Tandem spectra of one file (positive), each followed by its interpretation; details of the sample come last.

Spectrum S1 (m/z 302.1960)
'81.071': 11 "C6H9+"; '84.081': 8 "C5H10N+"; '95.086': 3; '102.091': 100 "C5H12NO+"; '103.095': 4; '123.117': 40 "C9H15+"; '124.120': 4; '128.107': 9 "C7H14NO+"; '184.169': 2; '302.196': 21 "C15H28NO5+ (precursor)"
Interpretation: Tentatively CC1(C)CC(OC(=O)CCC(=O)O)CC(C)(C)N1CCO (C15H27NO5, [M+H]+). Elutes at 0.8 min.
Ranked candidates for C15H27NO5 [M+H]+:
- CC1(C)CC(OC(=O)CCC(=O)O)CC(C)(C)N1CCO 66%
- CC1(C)CC(O)CC(C)(C)N1CCOC(=O)CCC(=O)O 5%
- CCON1C(C)(C)CC(OC(=O)CCC(=O)O)CC1(C)C 4%
- CC(O)N1C(C)(C)CC(OC(=O)CCC(=O)O)CC1(C)C 3%
- none of these 22%

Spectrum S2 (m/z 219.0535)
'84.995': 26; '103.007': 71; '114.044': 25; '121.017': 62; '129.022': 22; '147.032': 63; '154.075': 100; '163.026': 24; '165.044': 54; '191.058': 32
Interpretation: Reads as calcium adduct ion (CaC8H14NO2Na+). Elutes at 0.9 min.

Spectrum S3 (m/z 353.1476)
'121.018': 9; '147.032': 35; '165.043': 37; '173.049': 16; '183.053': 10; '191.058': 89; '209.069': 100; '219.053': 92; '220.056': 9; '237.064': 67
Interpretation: Reads as calcium adduct ion (CaC13H29O8+). Elutes at 0.9 min.

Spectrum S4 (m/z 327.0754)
'134.047': 58 "C7H6N2O+•"; '135.051': 10; '139.049': 4; '149.071': 13 "C8H9N2O+"; '175.076': 18; '200.069': 5; '215.092': 7; '232.093': 5; '247.119': 100 "C12H15N4O2+ (SO3 lost)"; '248.122': 14
Interpretation: Tentative composition C12H15N4O5S+. Elutes at 1.6 min.

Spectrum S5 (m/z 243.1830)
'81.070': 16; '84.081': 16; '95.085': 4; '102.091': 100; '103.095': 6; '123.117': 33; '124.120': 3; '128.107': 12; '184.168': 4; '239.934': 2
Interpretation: Tentative formulas, best first: C11H23N4O2+ (83% of fragment height). By mass alone: 123.117 C9H15+, 84.081 C5H10N+, 81.070 C6H9+. Possible markers: 84.081 (lysine or pipecolate immonium). Elutes at 1.6 min.

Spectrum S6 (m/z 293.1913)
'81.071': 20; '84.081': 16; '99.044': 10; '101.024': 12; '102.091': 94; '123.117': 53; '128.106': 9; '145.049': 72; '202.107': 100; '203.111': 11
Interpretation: By mass alone: 123.117 C9H15+, 84.081 C5H10N+, 81.071 C6H9+. Possible markers: 84.081 (lysine or pipecolate immonium). Elutes at 2.6 min.

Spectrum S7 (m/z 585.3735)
'102.091': 41 "C5H12NO+"; '123.115': 7; '128.106': 5 "C7H14NO+"; '184.172': 5; '202.107': 38 "C9H16NO4+"; '203.109': 5; '284.185': 9 "C15H26NO4+"; '302.196': 5 "C15H28NO5+"; '402.209': 6; '585.375': 100 "C30H53N2O9+ (precursor)"
Interpretation: Tentative composition C30H53N2O9+. Elutes at 2.7 min.
Ranked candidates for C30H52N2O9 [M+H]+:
- CC1(C)CC(OC(=O)CCC(=O)OC2CC(C)(C)N(CCOC(=O)CCC(=O)O)C(C)(C)C2)CC(C)(C)N1CCO (in silico) 10%
- none of these 90%

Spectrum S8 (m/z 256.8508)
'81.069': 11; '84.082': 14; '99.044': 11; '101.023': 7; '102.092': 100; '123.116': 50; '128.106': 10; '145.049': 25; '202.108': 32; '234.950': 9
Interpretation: Not annotated. Elutes at 2.7 min.

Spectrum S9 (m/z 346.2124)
'122.096': 14 "C8H12N+"; '124.075': 68 "C7H10NO+"; '148.112': 10 "C10H14N+"; '150.092': 47 "C9H12NO+"; '152.108': 54; '176.108': 100 "C11H14NO+"; '177.110': 13; '178.123': 8 "C11H16NO+"; '261.160': 14 "C15H21N2O2+ (C4H7NO lost)"; '344.190': 8
Interpretation: Tentative composition C19H28N3O3+. Elutes at 2.8 min.

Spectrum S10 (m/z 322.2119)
'98.060': 73 "C5H8NO+"; '99.063': 3; '124.075': 12 "C7H10NO+"; '152.107': 65 "C9H14NO+"; '153.108': 6; '237.159': 100 "C13H21N2O2+ (C4H7NO lost)"; '238.162': 16; '244.089': 3; '262.097': 3; '322.213': 52 "C17H28N3O3+ (precursor)"
Interpretation: C17H28N3O3+; most likely C17H27N3O3 as [M+H]+. No structure assigned. Elutes at 2.9 min.

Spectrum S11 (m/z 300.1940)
'81.071': 18 "C6H9+"; '84.082': 16 "C5H10N+"; '99.043': 24 "C5H7O2+"; '102.091': 100 "C5H12NO+"; '115.038': 24 "C5H7O3+"; '123.117': 63 "C9H15+"; '145.050': 38 "C6H9O4+"; '159.065': 39 "C7H11O4+"; '202.107': 87 "C9H16NO4+ (C5H10N2 lost)"; '216.122': 55 "C10H18NO4+ (C4H8N2 lost)"
Interpretation: Tentative composition C14H26N3O4+. This spectrum alone may not be enough to confirm it. Elutes at 3.0 min.
Ranked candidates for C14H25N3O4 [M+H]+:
- Ile-Pro-Ala, CCC(C)C(N)C(=O)N1CCCC1C(=O)NC(C)C(=O)O 9%
- Leu-Pro-Ala, CC(C)CC(N)C(=O)N1CCCC1C(=O)NC(C)C(=O)O 6%
- none of these 85%

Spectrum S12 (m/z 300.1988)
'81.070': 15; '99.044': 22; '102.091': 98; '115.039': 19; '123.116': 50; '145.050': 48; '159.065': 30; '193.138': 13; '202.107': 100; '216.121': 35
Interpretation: Reads as magnesium adduct ion (MgC12H31NO4Na+). Elutes at 3.0 min.

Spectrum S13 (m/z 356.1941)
'164.106': 17 "C10H14NO+"; '244.118': 4; '271.141': 100 "C14H20N2NaO2+ (C4H7NO lost)"; '272.143': 17; '356.194': 94 "C18H27N3NaO3+ (precursor)"
Interpretation: C18H27N3NaO3+; most likely C18H27N3O3 as [M+Na]+. No structure assigned. Another ion of the same compound would help confirm this. Elutes at 3.1 min.

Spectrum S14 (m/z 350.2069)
'81.069': 10 "C6H9+"; '99.045': 11 "C5H7O2+"; '115.041': 12 "C8H5N+•"; '123.117': 22 "C9H15+"; '138.092': 6 "C8H12NO+"; '145.049': 51 "C6H9O4+"; '159.067': 6; '202.106': 100 "C9H16NO4+"; '216.122': 34 "C10H18NO4+"; '324.218': 9
Interpretation: C18H28N3O4+; most likely C18H27N3O4 as [M+H]+. No structure assigned. This scan alone may not settle the call. Elutes at 3.2 min.
Ranked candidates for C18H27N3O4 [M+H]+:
- Leu-Ala-Phe, CC(C)CC(N)C(=O)NC(C)C(=O)NC(Cc1ccccc1)C(=O)O 6%
- Phe-Ala-Ile, CCC(C)C(NC(=O)C(C)NC(=O)C(N)Cc1ccccc1)C(=O)O 6%
- Phe-Ile-Ala, CCC(C)C(NC(=O)C(N)Cc1ccccc1)C(=O)NC(C)C(=O)O 4%
- Ala-Phe-Leu, CC(C)CC(NC(=O)C(Cc1ccccc1)NC(=O)C(C)N)C(=O)O 4%
- Phe-Leu-Ala, CC(C)CC(NC(=O)C(N)Cc1ccccc1)C(=O)NC(C)C(=O)O 4%
- none of these 76%

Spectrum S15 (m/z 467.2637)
'155.070': 2 "C8H11O3+"; '190.119': 2; '297.160': 2; '299.135': 2 "C15H20N2NaO3+"; '382.210': 41; '383.213': 8; '384.220': 2; '465.229': 4; '467.263': 100 "C24H36N4NaO4+ (precursor)"
Interpretation: Tentative composition C24H36N4NaO4+. Elutes at 3.3 min.
Ranked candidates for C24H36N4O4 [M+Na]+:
- CCCNC(=O)N(C)CC1Oc2ncc(C3=CCCC3)cc2C(=O)N(C(C)CO)CC1C 7%
- CC(C)NC(=O)N1CCC(CC(=O)O)C(CCN2CC3CC(C2)c2cccc(=O)n2C3)C1 4%
- none of these 89%

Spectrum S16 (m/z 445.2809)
'98.059': 5; '102.089': 8; '124.076': 20 "C7H10NO+"; '150.091': 100 "C9H12NO+"; '151.094': 13; '190.122': 62 "C12H16NO+"; '191.123': 10; '209.127': 12; '235.143': 21 "C13H19N2O2+"; '275.172': 17 "C11H23N4O4+"
Interpretation: Tentative composition C24H37N4O4+. Another ion of the same compound would help confirm this. Elutes at 3.3 min.

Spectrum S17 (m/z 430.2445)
'84.081': 4 "C5H10N+ tetrahydropyridinium (piperidine type)"; '99.044': 4 "C5H7O2+"; '102.091': 6 "C5H12NO+"; '115.039': 11 "C5H7O3+"; '123.117': 17 "C9H15+"; '159.066': 27 "C7H11O4+"; '216.123': 100 "C10H18NO4+"; '217.127': 13; '242.139': 5 "C12H20NO4+"; '430.241': 13 "C21H36NO8+ (precursor)"
Interpretation: Likely COC(=O)CCC(=O)OCCN1C(C)(C)CC(OC(=O)CCC(=O)OC)CC1(C)C (C21H35NO8, [M+H]+). Elutes at 3.4 min.
Ranked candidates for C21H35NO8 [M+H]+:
- COC(=O)CCC(=O)OCCN1C(C)(C)CC(OC(=O)CCC(=O)OC)CC1(C)C 78%
- none of these 22%

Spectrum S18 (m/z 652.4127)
'87.044': 5 "C4H7O2+"; '89.060': 50 "C4H9O2+"; '131.070': 7 "C6H11O3+"; '133.086': 100 "C6H13O3+"; '177.111': 36; '221.137': 6 "C10H21O5+"; '635.386': 19 "C28H59O15+ (NH3 lost)"; '636.392': 5; '649.263': 10; '652.410': 12 "C28H62NO15+ (precursor)"
Interpretation: Likely HO-PEG14-OH, OCCOCCOCCOCCOCCOCCOCCOCCOCCOCCOCCOCCOCCOCCO (C28H58O15, [M+NH4]+). Class: Organooxygen compounds. Elutes at 3.4 min.
Ranked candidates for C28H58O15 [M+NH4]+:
- HO-PEG14-OH, OCCOCCOCCOCCOCCOCCOCCOCCOCCOCCOCCOCCOCCOCCO 86%
- none of these 14%

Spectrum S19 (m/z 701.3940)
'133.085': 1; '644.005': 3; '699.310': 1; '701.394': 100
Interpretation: Tentative composition C30H62NaO16+. Another ion of the same compound would help confirm this. Elutes at 3.5 min.

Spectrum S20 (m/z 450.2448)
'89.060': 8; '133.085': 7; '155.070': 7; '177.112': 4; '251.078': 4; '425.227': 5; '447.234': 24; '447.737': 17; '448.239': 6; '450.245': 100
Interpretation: By mass alone: 89.060 C4H9O2+. Possible markers: 89.060 (polyethylene glycol unit). Elutes at 3.7 min.

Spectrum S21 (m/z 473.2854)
'84.082': 4 "C5H10N+"; '102.091': 100 "C5H12NO+"; '103.094': 6; '123.117': 21 "C9H15+"; '124.119': 4; '128.107': 10 "C7H14NO+"; '184.171': 6 "C11H22NO+"; '403.198': 8; '470.252': 6; '473.284': 44 "C23H41N2O8+ (precursor)"
Interpretation: Tentative composition C23H41N2O8+. Elutes at 3.8 min.

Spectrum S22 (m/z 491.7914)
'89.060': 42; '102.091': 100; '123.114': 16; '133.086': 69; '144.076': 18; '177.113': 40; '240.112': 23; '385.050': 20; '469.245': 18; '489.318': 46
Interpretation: By mass alone: 89.060 C4H9O2+. Possible markers: 89.060 (polyethylene glycol unit). Elutes at 3.8 min.

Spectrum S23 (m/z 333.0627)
'108.044': 14 "C6H6NO+"; '154.061': 6 "C6H8N3O2+"; '156.011': 14 "C6H6NO2S+"; '156.077': 18 "C6H10N3O2+"; '157.079': 6; '177.051': 6 "C6H8N3NaO2+•"; '230.046': 6; '250.005': 7; '311.078': 6; '333.063': 100 "C12H14N4NaO4S+ (precursor)"
Interpretation: Likely Sulfadimethoxine, COc1cc(NS(=O)(=O)c2ccc(N)cc2)nc(OC)n1 or a close isomer (C12H14N4O4S, [M+Na]+). Elutes at 3.8 min.
Ranked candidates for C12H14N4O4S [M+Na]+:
- Sulfadimethoxine, COc1cc(NS(=O)(=O)c2ccc(N)cc2)nc(OC)n1 35%
- Sulfadoxine, COc1ncnc(NS(=O)(=O)c2ccc(N)cc2)c1OC 4%
- none of these 61%

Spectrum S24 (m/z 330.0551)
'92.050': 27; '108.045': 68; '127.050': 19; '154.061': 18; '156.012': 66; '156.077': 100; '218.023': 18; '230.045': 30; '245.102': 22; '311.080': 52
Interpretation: Tentative formulas, best first: C15H12N3O4S+ (70% of fragment height). By mass alone: 127.050 C5H7N2O2+, 92.050 C6H6N+. Elutes at 3.9 min.

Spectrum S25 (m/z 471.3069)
'81.070': 6 "C6H9+"; '102.091': 100 "C5H12NO+"; '103.092': 4; '123.116': 21 "C9H15+"; '124.119': 3; '128.108': 9; '184.170': 6 "C11H22NO+"; '302.197': 4 "C15H28NO5+"; '424.303': 3; '471.308': 40 "C24H43N2O7+ (precursor)"
Interpretation: C24H43N2O7+; most likely C24H42N2O7 as [M+H]+. No structure assigned. Elutes at 4.7 min.

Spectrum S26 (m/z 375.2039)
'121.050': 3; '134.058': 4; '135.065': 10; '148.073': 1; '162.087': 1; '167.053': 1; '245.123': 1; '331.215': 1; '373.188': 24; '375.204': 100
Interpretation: Tentative formulas, best first: C19H27N4O4+ (86% of fragment height). Elutes at 4.7 min.

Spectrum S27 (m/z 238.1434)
'109.066': 8 "C7H9O+"; '121.089': 3; '136.113': 25 "C9H14N+"; '137.096': 4; '148.076': 15 "C9H10NO+ (C4H10O2 lost)"; '149.083': 4; '150.128': 5 "C10H16N+ (C3H4O3 lost)"; '178.123': 100 "C11H16NO+ (C2H4O2 lost)"; '179.127': 8; '238.144': 11 "C13H20NO3+ (precursor)"
Interpretation: C13H20NO3+; most likely C13H19NO3 as [M+H]+. No structure assigned. Elutes at 4.9 min.

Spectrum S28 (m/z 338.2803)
'116.069': 4; '125.107': 3 "C7H13N2+"; '142.086': 3 "C7H12NO2+"; '153.127': 2 "C10H17O+"; '154.133': 3; '166.133': 10 "C9H16N3+"; '226.155': 48 "C11H20N3O2+"; '227.159': 6; '254.214': 2; '338.280': 100 "C19H36N3O2+ (precursor)"
Interpretation: Tentative composition C19H36N3O2+. Elutes at 4.9 min.

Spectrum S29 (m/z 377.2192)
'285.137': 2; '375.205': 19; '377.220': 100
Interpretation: Tentative composition C22H30N2NaO2+. This scan alone may not settle the call. Elutes at 5.0 min.

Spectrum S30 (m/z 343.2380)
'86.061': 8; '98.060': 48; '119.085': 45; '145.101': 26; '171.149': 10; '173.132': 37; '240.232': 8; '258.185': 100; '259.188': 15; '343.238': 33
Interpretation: Tentative formulas, best first: C21H31N2O2+ (71% of fragment height). If right, neutral C21H30N2O2, [M+H]+. Under C21H31N2O2+: fragment formulas: 258.185 C17H24NO+, 173.132 C13H17+, 171.149 C9H19N2O+, 145.101 C11H13+, 119.085 C9H11+, 98.060 C5H8NO+. Elutes at 5.1 min.

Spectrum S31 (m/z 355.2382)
'98.060': 30 "C5H8NO+"; '124.075': 84 "C7H10NO+"; '129.070': 15 "C10H9+"; '143.085': 13 "C11H11+"; '157.102': 26 "C12H13+"; '159.117': 63 "C12H15+"; '185.133': 100 "C14H17+"; '186.136': 13; '270.185': 12 "C18H24NO+ (C4H7NO lost)"; '355.238': 13 "C22H31N2O2+ (precursor)"
Interpretation: Tentative composition C22H31N2O2+. Elutes at 5.1 min.

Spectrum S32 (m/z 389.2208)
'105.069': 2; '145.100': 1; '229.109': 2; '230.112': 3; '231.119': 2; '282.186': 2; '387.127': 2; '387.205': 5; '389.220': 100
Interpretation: Tentative composition C23H30N2NaO2+. Elutes at 5.3 min.

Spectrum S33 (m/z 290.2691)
'74.060': 8 "C3H8NO+"; '88.076': 12 "C4H10NO+"; '118.085': 9 "C5H12NO2+"; '119.084': 11; '242.249': 100 "C15H32NO+ (CH4O2 lost)"; '243.251': 9; '273.264': 5; '290.268': 53 "C16H36NO3+ (precursor)"
Interpretation: C16H36NO3+; most likely C16H35NO3 as [M+H]+. No structure assigned. Elutes at 5.3 min.
Ranked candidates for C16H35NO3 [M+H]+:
- N,N-bis(2-hydroxyethyl)dodecan-1-amine oxide, CCCCCCCCCCCC[N+]([O-])(CCO)CCO 46%
- none of these 54%

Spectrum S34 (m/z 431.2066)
'107.086': 25 "C8H11+"; '111.044': 5 "C6H7O2+"; '119.085': 93 "C9H11+"; '120.088': 10; '129.055': 8 "C6H9O3+"; '133.065': 100 "C9H9O+"; '134.068': 11; '135.080': 62 "C9H11O+"; '136.084': 5; '153.031': 5
Interpretation: Tentative composition C24H31O7+. Elutes at 5.7 min.

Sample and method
Acquired on: impact
This injection: a blank or control run
Method: C18 RP-UHPLC positive maXis Impact
